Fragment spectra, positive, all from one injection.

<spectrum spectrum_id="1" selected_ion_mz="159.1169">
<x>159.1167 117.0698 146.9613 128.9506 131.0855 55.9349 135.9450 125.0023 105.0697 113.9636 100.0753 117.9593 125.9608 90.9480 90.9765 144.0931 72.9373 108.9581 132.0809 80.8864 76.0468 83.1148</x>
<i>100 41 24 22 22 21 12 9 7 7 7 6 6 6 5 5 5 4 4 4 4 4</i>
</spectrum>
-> Composition C12H15+; not identified further. A better scan would help confirm this. Observed at 151 s.

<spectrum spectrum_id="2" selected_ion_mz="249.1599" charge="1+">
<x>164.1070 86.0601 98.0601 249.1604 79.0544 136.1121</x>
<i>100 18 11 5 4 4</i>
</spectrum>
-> Likely formula C14H20N2O2 ([M+H]+, ion C14H21N2O2+). Observed at 158 s.
Fragment ions: 79.0544 C6H7+; 86.0601 C4H8NO+; 98.0601 C5H8NO+; 136.1121 C9H14N+; 164.1070 C10H14NO+ (loss of C4H7NO); 249.1604 precursor

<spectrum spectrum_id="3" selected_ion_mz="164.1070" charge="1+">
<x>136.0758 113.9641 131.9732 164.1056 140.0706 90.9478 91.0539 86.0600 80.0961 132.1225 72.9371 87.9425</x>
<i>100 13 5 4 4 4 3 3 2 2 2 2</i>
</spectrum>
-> Composition C10H14NO+; not identified further. A better scan would help confirm this. Observed at 161 s.
Fragment ions: 136.0758 C8H10NO+ (loss of C2H4); 164.1056 precursor

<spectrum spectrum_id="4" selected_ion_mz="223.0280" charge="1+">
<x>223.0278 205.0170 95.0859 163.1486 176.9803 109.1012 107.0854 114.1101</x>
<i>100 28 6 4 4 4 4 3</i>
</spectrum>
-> Neutral losses: H2O to 205.0170. Observed at 162 s.

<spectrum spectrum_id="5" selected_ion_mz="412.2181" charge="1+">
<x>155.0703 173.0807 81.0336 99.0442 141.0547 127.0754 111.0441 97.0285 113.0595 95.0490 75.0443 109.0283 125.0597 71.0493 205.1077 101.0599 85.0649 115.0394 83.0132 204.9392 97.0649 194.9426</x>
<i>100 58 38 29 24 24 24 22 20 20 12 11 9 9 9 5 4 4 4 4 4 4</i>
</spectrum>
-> Likely formula C17H30O10 ([M+NH4]+, ion C17H34NO10+). Observed at 163 s.
Fragment ions: 71.0493 C4H7O+; 75.0443 C3H7O2+; 81.0336 C5H5O+; 83.0132 C4H3O2+; 85.0649 C5H9O+; 95.0490 C6H7O+; 97.0285 C5H5O2+; 97.0649 C6H9O+; 99.0442 C5H7O2+; 101.0599 C5H9O2+; 109.0283 C6H5O2+; 111.0441 C6H7O2+; 113.0595 C6H9O2+; 115.0394 C5H7O3+; 125.0597 C7H9O2+; 127.0754 C7H11O2+; 141.0547 C7H9O3+; 155.0703 C8H11O3+; 173.0807 C8H13O4+; 205.1077 C9H17O5+

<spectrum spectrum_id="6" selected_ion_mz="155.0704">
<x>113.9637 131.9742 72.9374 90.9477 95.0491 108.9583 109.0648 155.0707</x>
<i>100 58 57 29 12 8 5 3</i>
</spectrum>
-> Composition C8H11O3+; not identified further. Much of the strong signal is not assigned to this ion. Observed at 164 s.

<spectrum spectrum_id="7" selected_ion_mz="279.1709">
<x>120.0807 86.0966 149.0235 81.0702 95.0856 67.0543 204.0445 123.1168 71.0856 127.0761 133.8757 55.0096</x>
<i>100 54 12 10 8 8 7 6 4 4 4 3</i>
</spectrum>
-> Tentatively H-Ile-Phe, CCC(C)C(N)C(=O)NC(Cc1ccccc1)C(=O)O or a related isomer (C15H22N2O3, [M+H]+). Likely class: Carboxylic acids and derivatives. Observed at 164 s.
Structure candidates for C15H22N2O3 [M+H]+, most likely first: H-Leu-Phe-OH, CC(C)CC(N)C(=O)NC(Cc1ccccc1)C(=O)O: 12%; H-Phe-Leu-OH, CC(C)CC(NC(=O)C(N)Cc1ccccc1)C(=O)O: 6%; H-Ile-Phe, CCC(C)C(N)C(=O)NC(Cc1ccccc1)C(=O)O: 5%; Phenylalanylisoleucine, CCC(C)C(NC(=O)C(N)Cc1ccccc1)C(=O)O: 3%; none of these: 74%
Fragment ions: 67.0543 C5H7+; 71.0856 C5H11+; 81.0702 C6H9+; 86.0966 C5H12N+; 95.0856 C7H11+; 120.0807 C8H10N+; 123.1168 C9H15+; 127.0761 C7H11O2+; 149.0235 C8H5O3+

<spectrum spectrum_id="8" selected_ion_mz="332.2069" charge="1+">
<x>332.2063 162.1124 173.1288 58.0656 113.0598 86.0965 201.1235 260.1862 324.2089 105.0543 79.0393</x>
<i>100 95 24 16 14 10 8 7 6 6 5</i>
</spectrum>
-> Likely the lipid CAR 9:1;O2 (C16H29NO6, [M+H]+). A better scan would help confirm this. Observed at 165 s.
Fragment ions: 58.0656 C3H8N+; 79.0393 C2H7O3+; 86.0965 C5H12N+; 105.0543 C4H9O3+; 113.0598 C6H9O2+; 162.1124 C7H16NO3+; 260.1862 C13H26NO4+ (loss of C3H4O2); 332.2063 precursor

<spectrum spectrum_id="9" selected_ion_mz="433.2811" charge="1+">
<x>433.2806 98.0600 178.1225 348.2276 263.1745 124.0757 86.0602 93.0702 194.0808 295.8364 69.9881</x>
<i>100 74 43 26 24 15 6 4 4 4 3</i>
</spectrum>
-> [M+H]+ of C23H36N4O4, probably O=C1CCCN1CCC(CC(CCN1CCCC1=O)N1CCCC1=O)N1CCCC1=O. Observed at 165 s.
Structure candidates for C23H36N4O4 [M+H]+, most likely first: O=C1CCCN1CCC(CC(CCN1CCCC1=O)N1CCCC1=O)N1CCCC1=O: 70%; none of these: 30%
Fragment ions: 86.0602 C4H8NO+ (piece *N1CCCC1=O); 93.0702 C7H9+; 98.0600 C5H8NO+ (piece *CN1CCCC1=O); 124.0757 C7H10NO+; 178.1225 C11H16NO+; 194.0808 C10H12NO3+; 263.1745 C15H23N2O2+; 348.2276 C19H30N3O3+ (loss of C4H7NO); 433.2806 precursor

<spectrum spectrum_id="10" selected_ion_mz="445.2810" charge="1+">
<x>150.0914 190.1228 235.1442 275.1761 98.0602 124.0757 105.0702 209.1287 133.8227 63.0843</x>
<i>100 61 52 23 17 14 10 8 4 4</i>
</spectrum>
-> Candidate ion formulas, none certain: C24H37N4O4+ (score 0.68, explains 92%). If right, neutral C24H36N4O4, [M+H]+. Under C24H37N4O4+: assigned ions: 275.1761 C16H23N2O2+, 235.1442 C13H19N2O2+, 209.1287 C11H17N2O2+, 190.1228 C12H16NO+, 150.0914 C9H12NO+, 124.0757 C7H10NO+, 105.0702 C8H9+, 98.0602 C5H8NO+. Observed at 169 s.

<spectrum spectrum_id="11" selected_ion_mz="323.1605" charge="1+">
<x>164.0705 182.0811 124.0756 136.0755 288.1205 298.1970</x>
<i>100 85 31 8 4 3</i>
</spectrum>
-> Ion formula probably C16H23N2O5+. Observed at 172 s.
Fragment ions: 124.0756 C7H10NO+; 136.0755 C8H10NO+; 164.0705 C9H10NO2+; 182.0811 C9H12NO3+

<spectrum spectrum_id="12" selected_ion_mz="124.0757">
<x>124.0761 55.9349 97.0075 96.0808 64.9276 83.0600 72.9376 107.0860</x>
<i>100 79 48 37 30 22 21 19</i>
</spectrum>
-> Ion formula probably C7H10NO+. Observed at 173 s.

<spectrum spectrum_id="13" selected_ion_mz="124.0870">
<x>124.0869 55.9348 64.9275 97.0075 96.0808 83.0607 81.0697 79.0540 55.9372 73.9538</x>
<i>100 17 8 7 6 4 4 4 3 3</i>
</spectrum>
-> Ion formula probably C6H10N3+. A better scan would help confirm this. Observed at 173 s.

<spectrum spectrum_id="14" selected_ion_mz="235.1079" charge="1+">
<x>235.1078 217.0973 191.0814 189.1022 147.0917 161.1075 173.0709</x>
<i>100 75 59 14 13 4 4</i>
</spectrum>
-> [M+H]+ of C12H14N2O3; best candidate, uncertain: 4-(2-hydroxyethyl)-6,7-dimethyl-1H-quinoxaline-2,3-dione, Cc1cc2[nH]c(=O)c(=O)n(CCO)c2cc1C. Observed at 174 s.
Structure candidates for C12H14N2O3 [M+H]+, most likely first: 4-(2-hydroxyethyl)-6,7-dimethyl-1H-quinoxaline-2,3-dione, Cc1cc2[nH]c(=O)c(=O)n(CCO)c2cc1C: 56%; none of these: 44%
Fragment ions: 147.0917 C9H11N2+ (loss of C3H4O3); 161.1075 C10H13N2+ (loss of C2H2O3); 173.0709 C10H9N2O+ (loss of C2H6O2); 189.1022 C11H13N2O+ (loss of CH2O2); 191.0814 C10H11N2O2+ (loss of C2H4O); 217.0973 C12H13N2O2+ (loss of H2O); 235.1078 precursor

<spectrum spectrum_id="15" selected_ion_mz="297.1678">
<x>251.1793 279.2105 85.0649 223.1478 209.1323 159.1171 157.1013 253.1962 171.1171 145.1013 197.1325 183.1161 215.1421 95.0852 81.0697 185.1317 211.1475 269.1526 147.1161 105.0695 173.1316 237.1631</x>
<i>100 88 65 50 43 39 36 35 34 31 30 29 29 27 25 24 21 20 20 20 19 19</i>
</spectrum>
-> Ion formula probably C14H26NaO5+. The call may need more than this one scan. Observed at 182 s.

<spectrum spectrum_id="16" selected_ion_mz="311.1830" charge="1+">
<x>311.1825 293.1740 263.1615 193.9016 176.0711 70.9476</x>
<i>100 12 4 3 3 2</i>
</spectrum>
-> Ion formula probably C15H28NaO5+. A better scan would help confirm this. Observed at 183 s.

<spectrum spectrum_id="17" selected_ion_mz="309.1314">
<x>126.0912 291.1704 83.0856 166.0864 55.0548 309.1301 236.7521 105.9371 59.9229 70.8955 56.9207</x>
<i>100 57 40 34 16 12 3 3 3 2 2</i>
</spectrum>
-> Fragments with one fitting formula: 166.0864 C9H12NO2+, 126.0912 C7H12NO+, 83.0856 C6H11+. Observed at 188 s.

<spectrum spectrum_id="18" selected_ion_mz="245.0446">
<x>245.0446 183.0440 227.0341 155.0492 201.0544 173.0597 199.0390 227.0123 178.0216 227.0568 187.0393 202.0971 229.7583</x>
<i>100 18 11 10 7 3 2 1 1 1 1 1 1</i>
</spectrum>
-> [M+H]+ of C13H8O5; best candidate, uncertain: Urolithin C, O=c1oc2cc(O)ccc2c2cc(O)c(O)cc12. Observed at 195 s.
Structure candidates for C13H8O5 [M+H]+, most likely first: Urolithin C, O=c1oc2cc(O)ccc2c2cc(O)c(O)cc12: 51%; 4,9,10-trihydroxybenzo[c]chromen-6-one, O=c1oc2c(O)cccc2c2c(O)c(O)ccc12: 7%; none of these: 42%
Fragment ions: 155.0492 C11H7O+ (loss of C2H2O4); 173.0597 C11H9O2+ (loss of C2O3); 183.0440 C12H7O2+ (loss of CH2O3); 187.0393 C11H7O3+ (loss of C2H2O2); 199.0390 C12H7O3+ (loss of CH2O2); 201.0544 C12H9O3+ (loss of CO2); 227.0341 C13H7O4+ (loss of H2O); 245.0446 precursor

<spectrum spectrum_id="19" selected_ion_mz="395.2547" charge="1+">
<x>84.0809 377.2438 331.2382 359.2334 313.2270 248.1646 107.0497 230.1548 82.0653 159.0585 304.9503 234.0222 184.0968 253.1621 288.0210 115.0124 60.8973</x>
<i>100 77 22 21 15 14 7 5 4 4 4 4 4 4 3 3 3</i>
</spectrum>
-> Ion formula probably C21H35N2O5+. Observed at 196 s.
Fragment ions: 84.0809 C5H10N+; 107.0497 C7H7O+; 230.1548 C15H20NO+; 248.1646 C15H22NO2+; 313.2270 C20H29N2O+ (loss of CH6O4); 331.2382 C20H31N2O2+ (loss of CH2O2 + H2O); 359.2334 C21H31N2O3+ (loss of 2 H2O); 377.2438 C21H33N2O4+ (loss of H2O)

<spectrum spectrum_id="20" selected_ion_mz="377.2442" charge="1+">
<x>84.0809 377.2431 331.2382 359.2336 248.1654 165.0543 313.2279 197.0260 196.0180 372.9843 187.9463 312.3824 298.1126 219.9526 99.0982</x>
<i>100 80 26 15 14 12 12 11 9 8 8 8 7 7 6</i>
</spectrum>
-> Ion formula probably C21H33N2O4+. Observed at 196 s.
Fragment ions: 84.0809 C5H10N+; 165.0543 C9H9O3+; 248.1654 C15H22NO2+; 313.2279 C20H29N2O+ (loss of CH2O2 + H2O); 331.2382 C20H31N2O2+ (loss of CH2O2); 359.2336 C21H31N2O3+ (loss of H2O); 377.2431 precursor

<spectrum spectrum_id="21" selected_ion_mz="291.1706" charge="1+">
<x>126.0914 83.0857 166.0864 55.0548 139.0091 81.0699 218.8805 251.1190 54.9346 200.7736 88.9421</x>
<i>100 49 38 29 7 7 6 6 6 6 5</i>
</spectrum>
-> Ion formula probably C16H23N2O3+. Observed at 198 s.
Fragment ions: 55.0548 C4H7+; 81.0699 C6H9+; 83.0857 C6H11+; 126.0914 C7H12NO+; 166.0864 C9H12NO2+

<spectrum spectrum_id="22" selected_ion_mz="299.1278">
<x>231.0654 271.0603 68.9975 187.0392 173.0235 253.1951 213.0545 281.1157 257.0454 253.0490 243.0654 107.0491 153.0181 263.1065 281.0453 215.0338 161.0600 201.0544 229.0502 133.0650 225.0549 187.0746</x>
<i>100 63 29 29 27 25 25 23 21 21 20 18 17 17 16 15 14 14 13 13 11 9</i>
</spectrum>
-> Reads as metal adduct ion. Observed at 198 s.

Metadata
Source given for the study: environmental samples
Acquired on: Q Exactive
Method: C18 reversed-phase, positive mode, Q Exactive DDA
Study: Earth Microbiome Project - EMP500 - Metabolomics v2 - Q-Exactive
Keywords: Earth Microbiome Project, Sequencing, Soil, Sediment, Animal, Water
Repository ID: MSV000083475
